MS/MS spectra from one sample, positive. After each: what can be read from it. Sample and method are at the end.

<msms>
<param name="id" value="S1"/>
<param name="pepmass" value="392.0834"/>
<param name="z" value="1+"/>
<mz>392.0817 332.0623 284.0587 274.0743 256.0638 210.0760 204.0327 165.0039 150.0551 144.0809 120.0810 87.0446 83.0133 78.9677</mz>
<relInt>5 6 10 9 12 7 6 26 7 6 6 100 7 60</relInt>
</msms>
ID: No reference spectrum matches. Ranked ion formulas (unconfirmed): C15H22NO7S2+, score 0.10. Small ions: 144.0809 C10H10N+, 120.0810 C8H10N+, 87.0446 C4H7O2+, 83.0133 C4H3O2+. It comes off at 10.5 min.

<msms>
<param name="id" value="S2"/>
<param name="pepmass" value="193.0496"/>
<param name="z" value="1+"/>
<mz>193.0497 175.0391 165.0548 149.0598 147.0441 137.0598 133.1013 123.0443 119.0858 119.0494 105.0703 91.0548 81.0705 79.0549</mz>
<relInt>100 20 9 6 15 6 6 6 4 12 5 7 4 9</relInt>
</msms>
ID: Tentative composition C10H9O4+. This spectrum alone may not be enough to confirm it. It comes off at 10.2 min.
Peak assignments: 79.0549: C6H7+; 91.0548: C7H7+; 105.0703: C8H9+; 119.0494: C8H7O+; 123.0443: C7H7O2+; 137.0598: C8H9O2+; 147.0441: C9H7O2+; 149.0598: C9H9O2+; 165.0548: C9H9O3+; 175.0391: C10H7O3+; 193.0497: C10H9O4+ (precursor)

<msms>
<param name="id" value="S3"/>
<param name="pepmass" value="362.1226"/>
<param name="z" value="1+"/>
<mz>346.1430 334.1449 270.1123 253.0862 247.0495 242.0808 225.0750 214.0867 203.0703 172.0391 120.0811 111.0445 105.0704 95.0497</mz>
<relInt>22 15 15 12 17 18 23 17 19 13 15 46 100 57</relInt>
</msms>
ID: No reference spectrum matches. Formula: undetermined. Small ions: 120.0811 C8H10N+, 111.0445 C6H7O2+, 105.0704 C8H9+, 95.0497 C6H7O+. Possible markers: 120.0811 (phenylalanine immonium). It comes off at 10.4 min.

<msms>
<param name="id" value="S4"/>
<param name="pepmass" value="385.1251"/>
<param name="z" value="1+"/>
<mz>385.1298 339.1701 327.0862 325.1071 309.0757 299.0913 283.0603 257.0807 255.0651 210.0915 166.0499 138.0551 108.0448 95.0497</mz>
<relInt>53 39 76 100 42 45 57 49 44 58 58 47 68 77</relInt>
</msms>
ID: Reads as metal adduct ion. It comes off at 10.6 min.

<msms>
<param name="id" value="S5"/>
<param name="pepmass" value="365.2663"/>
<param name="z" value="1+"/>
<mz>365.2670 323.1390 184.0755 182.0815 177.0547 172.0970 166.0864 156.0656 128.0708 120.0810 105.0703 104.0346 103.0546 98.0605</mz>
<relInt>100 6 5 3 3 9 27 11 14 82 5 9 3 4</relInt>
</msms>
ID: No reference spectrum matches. Formula: undetermined. Small ions: 156.0656 C7H10NO3+, 128.0708 C6H10NO2+, 120.0810 C8H10N+, 105.0703 C8H9+, 104.0346 C3H6NO3+, 98.0605 C5H8NO+. Possible markers: 120.0810 (phenylalanine immonium). It comes off at 10.3 min.

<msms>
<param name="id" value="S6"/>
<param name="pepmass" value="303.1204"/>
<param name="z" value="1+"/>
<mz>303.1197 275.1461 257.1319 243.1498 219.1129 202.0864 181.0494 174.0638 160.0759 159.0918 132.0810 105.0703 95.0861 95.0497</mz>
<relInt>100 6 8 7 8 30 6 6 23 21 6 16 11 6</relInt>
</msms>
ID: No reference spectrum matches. Formula: undetermined. Small ions: 159.0918 C10H11N2+, 132.0810 C9H10N+, 105.0703 C8H9+, 95.0861 C7H11+, 95.0497 C6H7O+. Possible markers: 159.0918 (tryptophan immonium). It comes off at 10.3 min.

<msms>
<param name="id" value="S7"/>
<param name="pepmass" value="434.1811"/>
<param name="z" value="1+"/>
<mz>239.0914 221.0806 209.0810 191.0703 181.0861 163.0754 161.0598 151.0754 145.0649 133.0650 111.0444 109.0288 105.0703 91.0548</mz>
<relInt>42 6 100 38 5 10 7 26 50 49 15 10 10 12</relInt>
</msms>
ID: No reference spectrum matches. Ranked ion formulas (unconfirmed): C22H28NO8+, score 0.87. Under C22H28NO8+: assigned ions: 239.0914 C12H15O5+, 221.0806 C12H13O4+, 209.0810 C11H13O4+, 191.0703 C11H11O3+, 181.0861 C10H13O3+, 163.0754 C10H11O2+, 161.0598 C10H9O2+, 151.0754 C9H11O2+, 145.0649 C10H9O+, 133.0650 C9H9O+, 111.0444 C6H7O2+, 109.0288 C6H5O2+, 105.0703 C8H9+, 91.0548 C7H7+. It comes off at 10.6 min.

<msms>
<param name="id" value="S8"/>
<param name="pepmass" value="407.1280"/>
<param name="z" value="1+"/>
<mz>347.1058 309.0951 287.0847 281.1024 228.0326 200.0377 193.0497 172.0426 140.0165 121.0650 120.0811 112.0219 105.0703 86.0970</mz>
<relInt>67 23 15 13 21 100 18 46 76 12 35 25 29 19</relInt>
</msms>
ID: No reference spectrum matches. Ranked ion formulas (unconfirmed): C19H23N2O6S+, score 0.15. Small ions: 121.0650 C8H9O+, 120.0811 C8H10N+, 105.0703 C8H9+, 86.0970 C5H12N+. Possible markers: 120.0811 (phenylalanine immonium), 86.0970 (leucine or isoleucine immonium). It comes off at 10.3 min.

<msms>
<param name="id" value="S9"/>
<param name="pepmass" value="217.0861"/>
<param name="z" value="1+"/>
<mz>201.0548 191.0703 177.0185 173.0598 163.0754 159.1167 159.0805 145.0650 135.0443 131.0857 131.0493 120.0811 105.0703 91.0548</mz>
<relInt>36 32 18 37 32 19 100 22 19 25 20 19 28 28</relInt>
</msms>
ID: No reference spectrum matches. Ranked ion formulas (unconfirmed): C13H13O3+, score 0.86. Under C13H13O3+: fragments: 201.0548 C12H9O3+, 191.0703 C11H11O3+, 173.0598 C11H9O2+, 163.0754 C10H11O2+, 159.0805 C11H11O+, 145.0650 C10H9O+, 135.0443 C8H7O2+, 131.0857 C10H11+, 131.0493 C9H7O+, 105.0703 C8H9+, 91.0548 C7H7+. Neutral losses: C3H2O3 to 131.0857. It comes off at 10.6 min.

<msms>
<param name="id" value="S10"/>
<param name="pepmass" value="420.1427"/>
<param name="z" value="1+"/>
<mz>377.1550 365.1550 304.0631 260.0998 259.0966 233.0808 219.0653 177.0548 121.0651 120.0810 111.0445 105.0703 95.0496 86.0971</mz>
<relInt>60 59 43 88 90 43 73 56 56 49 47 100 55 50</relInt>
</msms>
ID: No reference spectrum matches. Formula: undetermined. Small ions: 121.0651 C8H9O+, 120.0810 C8H10N+, 111.0445 C6H7O2+, 105.0703 C8H9+, 95.0496 C6H7O+, 86.0971 C5H12N+. Possible markers: 120.0810 (phenylalanine immonium), 86.0971 (leucine or isoleucine immonium). It comes off at 10.2 min.

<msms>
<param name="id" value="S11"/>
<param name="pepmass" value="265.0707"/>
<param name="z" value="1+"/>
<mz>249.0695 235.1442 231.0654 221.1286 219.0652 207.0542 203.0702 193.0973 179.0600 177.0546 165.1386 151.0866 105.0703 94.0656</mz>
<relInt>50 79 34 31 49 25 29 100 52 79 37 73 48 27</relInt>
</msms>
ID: Tentative composition C13H13O6+. Much of the strong signal is not assigned to this ion. It comes off at 10.1 min.

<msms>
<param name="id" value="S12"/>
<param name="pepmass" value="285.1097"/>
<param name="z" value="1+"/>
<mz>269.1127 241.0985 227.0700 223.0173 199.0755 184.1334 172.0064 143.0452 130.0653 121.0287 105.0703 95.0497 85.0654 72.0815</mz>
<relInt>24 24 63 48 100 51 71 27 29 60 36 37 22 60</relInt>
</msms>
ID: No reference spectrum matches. Formula: undetermined. Small ions: 143.0452 C5H7N2O3+, 130.0653 C9H8N+, 105.0703 C8H9+, 95.0497 C6H7O+, 85.0654 C5H9O+, 72.0815 C4H10N+. Possible markers: 130.0653 (indole methylene). It comes off at 10.2 min.

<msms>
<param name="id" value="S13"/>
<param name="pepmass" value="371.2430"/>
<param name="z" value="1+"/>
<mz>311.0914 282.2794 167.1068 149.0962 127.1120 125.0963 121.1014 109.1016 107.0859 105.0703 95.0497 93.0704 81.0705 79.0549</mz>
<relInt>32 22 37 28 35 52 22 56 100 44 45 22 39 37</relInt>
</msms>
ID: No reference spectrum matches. Formula: undetermined. Small ions: 149.0962 C10H13O+, 127.1120 C8H15O+, 125.0963 C8H13O+, 121.1014 C9H13+, 109.1016 C8H13+, 107.0859 C8H11+, 105.0703 C8H9+, 95.0497 C6H7O+, 93.0704 C7H9+, 81.0705 C6H9+, 79.0549 C6H7+. It comes off at 10.4 min.

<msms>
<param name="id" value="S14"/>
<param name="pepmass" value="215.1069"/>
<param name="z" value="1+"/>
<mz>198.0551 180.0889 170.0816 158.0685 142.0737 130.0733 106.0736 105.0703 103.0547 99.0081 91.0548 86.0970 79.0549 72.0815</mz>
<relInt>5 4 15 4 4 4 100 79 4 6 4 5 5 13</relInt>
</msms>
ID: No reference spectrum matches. Formula: undetermined. Small ions: 105.0703 C8H9+, 86.0970 C5H12N+, 72.0815 C4H10N+. It comes off at 10.4 min.

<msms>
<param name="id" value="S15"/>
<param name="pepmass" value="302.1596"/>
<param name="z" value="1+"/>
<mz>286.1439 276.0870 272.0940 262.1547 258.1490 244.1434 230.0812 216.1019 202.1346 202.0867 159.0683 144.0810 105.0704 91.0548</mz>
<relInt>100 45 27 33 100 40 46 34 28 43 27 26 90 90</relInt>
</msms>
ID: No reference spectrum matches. Formula: undetermined. Small ions: 105.0704 C8H9+, 91.0548 C7H7+. Possible markers: 91.0548 (benzyl or tropylium). It comes off at 10.5 min.

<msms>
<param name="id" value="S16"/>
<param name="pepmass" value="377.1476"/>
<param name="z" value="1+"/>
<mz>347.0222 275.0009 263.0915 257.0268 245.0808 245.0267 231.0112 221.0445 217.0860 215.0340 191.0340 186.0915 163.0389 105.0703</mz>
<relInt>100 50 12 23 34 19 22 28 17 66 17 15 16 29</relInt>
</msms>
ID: Tentative composition C20H22N2NaO4+. A better scan would help confirm this. Much of the strong signal is not assigned to this ion. It comes off at 10.6 min.

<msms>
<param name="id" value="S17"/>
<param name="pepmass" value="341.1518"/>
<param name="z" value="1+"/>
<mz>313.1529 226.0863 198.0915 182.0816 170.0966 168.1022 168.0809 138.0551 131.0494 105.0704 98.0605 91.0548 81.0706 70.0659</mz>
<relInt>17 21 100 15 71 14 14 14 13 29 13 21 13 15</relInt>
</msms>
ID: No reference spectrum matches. Formula: undetermined. Small ions: 170.0966 C12H12N+, 138.0551 C7H8NO2+, 105.0704 C8H9+, 98.0605 C5H8NO+, 91.0548 C7H7+, 81.0706 C6H9+, 70.0659 C4H8N+. Possible markers: 91.0548 (benzyl or tropylium), 70.0659 (proline immonium). It comes off at 10.5 min.

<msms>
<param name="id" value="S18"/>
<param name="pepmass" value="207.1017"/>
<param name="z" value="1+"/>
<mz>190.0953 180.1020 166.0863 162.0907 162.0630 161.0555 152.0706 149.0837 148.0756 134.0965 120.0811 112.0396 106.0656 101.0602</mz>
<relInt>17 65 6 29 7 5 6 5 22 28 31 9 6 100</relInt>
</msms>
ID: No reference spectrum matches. Formula: undetermined. Small ions: 152.0706 C8H10NO2+, 148.0756 C9H10NO+, 134.0965 C9H12N+, 101.0602 C5H9O2+. It comes off at 10.3 min.

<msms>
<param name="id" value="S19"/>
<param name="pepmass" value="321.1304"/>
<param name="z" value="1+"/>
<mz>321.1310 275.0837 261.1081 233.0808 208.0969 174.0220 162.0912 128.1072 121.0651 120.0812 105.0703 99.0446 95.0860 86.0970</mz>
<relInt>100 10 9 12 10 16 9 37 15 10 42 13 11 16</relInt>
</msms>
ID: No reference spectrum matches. Ranked ion formulas (unconfirmed): C13H25N2O3S2+, score 0.13. Small ions: 128.1072 C7H14NO+, 121.0651 C8H9O+, 120.0812 C8H10N+, 105.0703 C8H9+, 99.0446 C5H7O2+, 95.0860 C7H11+, 86.0970 C5H12N+. Possible markers: 120.0812 (phenylalanine immonium), 86.0970 (leucine or isoleucine immonium). It comes off at 10.2 min.

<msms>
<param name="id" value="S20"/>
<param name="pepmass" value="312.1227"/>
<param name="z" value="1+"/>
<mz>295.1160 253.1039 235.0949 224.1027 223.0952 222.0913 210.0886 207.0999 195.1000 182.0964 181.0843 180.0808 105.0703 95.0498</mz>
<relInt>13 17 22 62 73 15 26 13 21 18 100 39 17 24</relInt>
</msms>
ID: Tentative composition C18H18NO4+. It comes off at 10.6 min.

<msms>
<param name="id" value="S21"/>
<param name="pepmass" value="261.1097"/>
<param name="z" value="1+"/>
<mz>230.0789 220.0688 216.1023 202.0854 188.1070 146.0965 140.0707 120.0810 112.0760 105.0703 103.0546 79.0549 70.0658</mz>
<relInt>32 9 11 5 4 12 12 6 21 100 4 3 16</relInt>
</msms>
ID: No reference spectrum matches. Formula: undetermined. Small ions: 140.0707 C7H10NO2+, 120.0810 C8H10N+, 112.0760 C6H10NO+, 105.0703 C8H9+, 70.0658 C4H8N+. Possible markers: 70.0658 (proline immonium). It comes off at 10.1 min.

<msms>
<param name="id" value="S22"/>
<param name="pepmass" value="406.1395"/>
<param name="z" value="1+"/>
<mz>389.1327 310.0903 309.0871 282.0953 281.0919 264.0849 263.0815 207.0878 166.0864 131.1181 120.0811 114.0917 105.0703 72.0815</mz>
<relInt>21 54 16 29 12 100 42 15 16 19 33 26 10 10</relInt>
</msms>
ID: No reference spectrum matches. Formula: undetermined. Small ions: 131.1181 C6H15N2O+, 120.0811 C8H10N+, 114.0917 C6H12NO+, 105.0703 C8H9+, 72.0815 C4H10N+. Possible markers: 120.0811 (phenylalanine immonium). It comes off at 10.4 min.

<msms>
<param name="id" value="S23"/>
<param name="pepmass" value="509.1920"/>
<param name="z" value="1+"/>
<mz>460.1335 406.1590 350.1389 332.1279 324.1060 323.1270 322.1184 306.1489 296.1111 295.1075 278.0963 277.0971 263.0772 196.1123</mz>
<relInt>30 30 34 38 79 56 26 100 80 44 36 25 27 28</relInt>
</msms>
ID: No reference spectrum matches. Formula: undetermined. It comes off at 10.3 min.

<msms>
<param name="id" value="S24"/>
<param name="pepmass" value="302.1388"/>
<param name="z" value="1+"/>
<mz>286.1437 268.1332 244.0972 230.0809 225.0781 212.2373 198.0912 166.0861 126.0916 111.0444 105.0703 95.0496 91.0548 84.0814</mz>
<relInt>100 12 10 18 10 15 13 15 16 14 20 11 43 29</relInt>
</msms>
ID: Tentative composition C17H20NO4+. It comes off at 10.4 min.
Peak assignments: 84.0814: C5H10N+; 91.0548: C7H7+; 95.0496: C6H7O+; 105.0703: C8H9+; 111.0444: C6H7O2+; 126.0916: C7H12NO+; 166.0861: C9H12NO2+; 198.0912: C13H12NO+; 225.0781: C14H11NO2+•; 230.0809: C13H12NO3+; 244.0972: C14H14NO3+

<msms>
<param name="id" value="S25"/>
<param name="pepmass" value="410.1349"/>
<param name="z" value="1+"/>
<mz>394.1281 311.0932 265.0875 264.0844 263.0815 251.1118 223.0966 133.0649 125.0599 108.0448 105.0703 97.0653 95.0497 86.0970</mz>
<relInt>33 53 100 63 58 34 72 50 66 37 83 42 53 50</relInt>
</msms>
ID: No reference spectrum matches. Ranked ion formulas (unconfirmed): C21H20N3O6+, score 0.71. Top candidate: [M+H]+ of C21H19N3O6. Under C21H20N3O6+: assigned ions: 311.0932 C18H15O5+, 265.0875 C17H13O3+, 263.0815 C16H11N2O2+, 223.0966 C12H15O4+, 133.0649 C9H9O+, 125.0599 C7H9O2+, 108.0448 C6H6NO+, 105.0703 C8H9+, 97.0653 C6H9O+, 95.0497 C6H7O+, 86.0970 C5H12N+. It comes off at 10.5 min.

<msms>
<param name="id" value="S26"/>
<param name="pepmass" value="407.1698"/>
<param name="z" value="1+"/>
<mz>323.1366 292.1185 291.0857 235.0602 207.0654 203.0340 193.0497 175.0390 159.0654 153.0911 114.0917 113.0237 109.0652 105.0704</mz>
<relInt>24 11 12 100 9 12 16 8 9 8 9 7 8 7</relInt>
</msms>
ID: C21H27O8+; most likely C21H26O8 as [M+H]+. No structure assigned. It comes off at 10.2 min.
Peak assignments: 105.0704: C8H9+; 109.0652: C7H9O+; 113.0237: C5H5O3+; 153.0911: C9H13O2+; 159.0654: C7H11O4+; 175.0390: C10H7O3+; 193.0497: C10H9O4+; 203.0340: C11H7O4+; 207.0654: C11H11O4+; 235.0602: C12H11O5+
Ranked candidates for C21H26O8 [M+H]+: COc1cc(O)c2c(c1OC)C=CCC(O)C(O)C(=O)C=CC(C)C(C)OC2=O 8%; COc1cc(O)c2c(c1)C1OC1CC(O)C(OC)C(=O)C=CC(C)C(C)OC2=O (in silico) 4%; not listed 88%

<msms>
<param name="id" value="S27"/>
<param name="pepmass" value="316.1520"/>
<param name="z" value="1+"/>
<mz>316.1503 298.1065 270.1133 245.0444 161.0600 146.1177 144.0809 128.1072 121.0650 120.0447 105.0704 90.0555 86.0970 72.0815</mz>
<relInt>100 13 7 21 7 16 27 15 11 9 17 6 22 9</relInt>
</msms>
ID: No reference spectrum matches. Formula: undetermined. Small ions: 146.1177 C7H16NO2+, 144.0809 C10H10N+, 128.1072 C7H14NO+, 121.0650 C8H9O+, 105.0704 C8H9+, 90.0555 C3H8NO2+, 86.0970 C5H12N+, 72.0815 C4H10N+. Possible markers: 86.0970 (leucine or isoleucine immonium). It comes off at 10.4 min.

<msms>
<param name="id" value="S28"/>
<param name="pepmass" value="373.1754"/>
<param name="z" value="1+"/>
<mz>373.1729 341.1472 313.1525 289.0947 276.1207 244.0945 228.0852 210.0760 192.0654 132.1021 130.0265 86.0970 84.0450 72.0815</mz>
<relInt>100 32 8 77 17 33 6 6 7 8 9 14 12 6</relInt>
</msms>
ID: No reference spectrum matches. Formula: undetermined. Small ions: 132.1021 C6H14NO2+, 86.0970 C5H12N+, 84.0450 C4H6NO+, 72.0815 C4H10N+. Possible markers: 86.0970 (leucine or isoleucine immonium), 84.0450 (glutamate or glutamine fragment). It comes off at 10.5 min.

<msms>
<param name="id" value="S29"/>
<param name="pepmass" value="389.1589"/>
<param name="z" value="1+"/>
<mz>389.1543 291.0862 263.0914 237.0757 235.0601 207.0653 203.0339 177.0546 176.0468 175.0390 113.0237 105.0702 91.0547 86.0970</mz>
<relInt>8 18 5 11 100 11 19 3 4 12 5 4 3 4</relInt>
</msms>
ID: Tentative composition C21H25O7+. This ion alone may not settle the call. It comes off at 10.1 min.
Peak assignments: 105.0702: C8H9+; 113.0237: C5H5O3+; 175.0390: C10H7O3+; 203.0339: C11H7O4+; 207.0653: C11H11O4+; 235.0601: C12H11O5+; 237.0757: C12H13O5+; 263.0914: C14H15O5+; 291.0862: C15H15O6+

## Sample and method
Species named by the depositors: Streptomyces
Mass spectrometer: Q Exactive
Genotype: wild type
Extract: methanol
Dataset: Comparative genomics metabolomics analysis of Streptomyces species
